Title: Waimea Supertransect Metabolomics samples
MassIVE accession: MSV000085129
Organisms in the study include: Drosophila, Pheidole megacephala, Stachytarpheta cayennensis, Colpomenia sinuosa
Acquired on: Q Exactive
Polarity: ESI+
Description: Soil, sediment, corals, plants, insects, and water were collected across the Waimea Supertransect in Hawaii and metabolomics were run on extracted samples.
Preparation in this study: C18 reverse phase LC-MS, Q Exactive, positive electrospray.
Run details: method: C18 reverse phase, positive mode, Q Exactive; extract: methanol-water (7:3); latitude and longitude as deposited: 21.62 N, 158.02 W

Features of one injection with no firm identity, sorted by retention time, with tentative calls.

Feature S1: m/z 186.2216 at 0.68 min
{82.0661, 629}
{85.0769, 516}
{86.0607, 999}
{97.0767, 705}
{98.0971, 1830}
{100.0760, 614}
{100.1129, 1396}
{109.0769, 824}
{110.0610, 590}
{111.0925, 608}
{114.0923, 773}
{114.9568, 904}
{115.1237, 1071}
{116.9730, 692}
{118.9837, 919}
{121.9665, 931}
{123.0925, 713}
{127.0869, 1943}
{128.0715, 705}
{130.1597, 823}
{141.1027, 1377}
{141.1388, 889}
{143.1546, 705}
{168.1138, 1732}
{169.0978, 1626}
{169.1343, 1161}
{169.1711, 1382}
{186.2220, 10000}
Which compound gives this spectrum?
Ion formula probably C12H28N+. The call may need more than this one scan.

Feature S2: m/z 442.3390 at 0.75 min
{90.9774, 501}
{99.0811, 417} = C6H11O+
{101.0968, 376}
{115.0759, 1249} = C6H11O2+
{117.0915, 10000} = C6H13O2+
{119.0861, 1648} = C9H11+
{175.1333, 3674} = C9H19O3+
{233.1752, 1255} = C12H25O4+
{251.1863, 553} = C12H27O5+ (C9H21NO3 lost)
{425.3116, 958} = C21H45O8+ (NH3 lost)
What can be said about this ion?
Likely PPG (7), CC(O)COC(C)COC(C)COC(C)COC(C)COC(C)COC(C)CO or a close isomer (C21H44O8, [M+NH4]+).
Candidates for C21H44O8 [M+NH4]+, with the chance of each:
PPG (7), CC(O)COC(C)COC(C)COC(C)COC(C)COC(C)COC(C)CO (38%)
CC(O)COCC(C)OCC(C)OCC(C)OCC(C)OCC(C)OCC(C)O (4%)
none of these (58%)

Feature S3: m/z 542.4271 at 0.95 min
{83.0865, 709} = C6H11+
{97.1016, 548} = C7H13+
{99.0815, 697} = C6H11O+
{101.0968, 1680} = C6H13O+
{115.0764, 879} = C6H11O2+
{117.0915, 10000} = C6H13O2+
{128.1265, 660}
{145.0816, 573}
{159.1386, 1792} = C9H19O2+
{175.1333, 4517} = C9H19O3+
{233.1759, 1443} = C12H25O4+
{335.3766, 588}
{502.8647, 670}
Identity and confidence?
C27H60NO9+; most likely C27H56O9 as [M+NH4]+. No structure assigned.
Candidates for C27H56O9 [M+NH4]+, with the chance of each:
CCCOC(C)COC(C)COC(C)COC(C)COC(C)COC(C)COC(C)COC(C)CO (18%)
CC(O)COC(C)COC(C)COC(C)COC(C)COC(C)COC(C)COC(C)COC(C)C (in silico) (15%)
none of these (67%)

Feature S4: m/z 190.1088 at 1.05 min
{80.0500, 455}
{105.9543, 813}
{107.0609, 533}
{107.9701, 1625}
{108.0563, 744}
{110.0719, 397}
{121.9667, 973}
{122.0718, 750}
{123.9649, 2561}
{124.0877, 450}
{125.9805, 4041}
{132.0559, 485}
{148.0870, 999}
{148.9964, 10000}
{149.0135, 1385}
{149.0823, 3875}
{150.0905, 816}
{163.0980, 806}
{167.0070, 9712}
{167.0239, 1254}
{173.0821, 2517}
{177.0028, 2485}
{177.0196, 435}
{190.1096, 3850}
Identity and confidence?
The ion is C9H12N5+. A better scan would help confirm this. Some main peaks are unassigned, so the spectrum may be mixed.

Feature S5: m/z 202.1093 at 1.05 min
{79.0298, 680} = C4H3N2+ (C6H9N3 lost)
{81.0456, 384}
{93.0453, 1119} = C5H5N2+ (C5H7N3 lost)
{95.0611, 706} = C5H7N2+ (C5H5N3 lost)
{97.0768, 386}
{102.0920, 709}
{119.0610, 505} = C7H7N2+ (C3H5N3 lost)
{120.0563, 2369} = C6H6N3+ (C4H6N2 lost)
{121.0638, 1060} = C6H7N3+•
{121.9668, 695}
{122.0719, 421} = C6H8N3+ (C4H4N2 lost)
{123.9825, 434}
{134.0716, 1603} = C7H8N3+ (C3H4N2 lost)
{137.9981, 834}
{144.0561, 508} = C8H6N3+ (C2H6N2 lost)
{160.0869, 782} = C9H10N3+ (CH2N2 lost)
{160.9970, 695}
{161.0138, 1937}
{161.0825, 10000} = C8H9N4+ (C2H3N lost)
{162.0903, 1693} = C8H10N4+•
{175.0983, 1530} = C9H11N4+ (HCN lost)
{178.9885, 2234}
{179.0073, 2810}
{179.0247, 1648}
{179.0936, 1225}
{185.0820, 804} = C10H9N4+ (NH3 lost)
{189.0201, 576}
{202.1096, 8267} = C10H12N5+ precursor
What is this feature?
Ion formula probably C10H12N5+.

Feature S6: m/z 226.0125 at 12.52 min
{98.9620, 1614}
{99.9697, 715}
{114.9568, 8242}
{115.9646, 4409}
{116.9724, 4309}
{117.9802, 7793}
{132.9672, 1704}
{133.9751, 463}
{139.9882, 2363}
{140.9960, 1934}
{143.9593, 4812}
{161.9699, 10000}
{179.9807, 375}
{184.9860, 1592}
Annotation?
Likely inorganic or metal-containing ion.
